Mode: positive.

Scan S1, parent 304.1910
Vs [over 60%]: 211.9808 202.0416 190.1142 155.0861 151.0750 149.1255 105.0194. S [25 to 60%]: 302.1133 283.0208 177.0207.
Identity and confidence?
Low-mass fragments fit 155.0861 C12H11+. tR 4.4 min.

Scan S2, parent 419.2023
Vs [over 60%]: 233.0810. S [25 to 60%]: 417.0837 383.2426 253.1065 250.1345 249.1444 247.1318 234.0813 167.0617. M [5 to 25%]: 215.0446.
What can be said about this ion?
Not annotated. tR 3.6 min.

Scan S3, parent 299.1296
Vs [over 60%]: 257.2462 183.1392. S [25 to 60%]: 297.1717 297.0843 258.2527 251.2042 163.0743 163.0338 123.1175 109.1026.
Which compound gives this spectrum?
Low-mass fragments fit 123.1175 C9H15+, 109.1026 C8H13+. tR 4.6 min.

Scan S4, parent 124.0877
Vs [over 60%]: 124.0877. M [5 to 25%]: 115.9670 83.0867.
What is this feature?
Tentative composition C6H10N3+. A better scan would help confirm this. tR 7.6 min.

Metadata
Sample origin: Homo sapiens
Acquired on: maXis
Preparation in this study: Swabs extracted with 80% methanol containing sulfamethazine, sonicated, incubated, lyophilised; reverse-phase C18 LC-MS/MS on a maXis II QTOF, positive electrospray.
Treatment: decomposition of donor body outdoors
Material: skin swab
Method: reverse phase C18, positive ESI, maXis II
Clinical group: deceased
Extract: 80% methanol
Project: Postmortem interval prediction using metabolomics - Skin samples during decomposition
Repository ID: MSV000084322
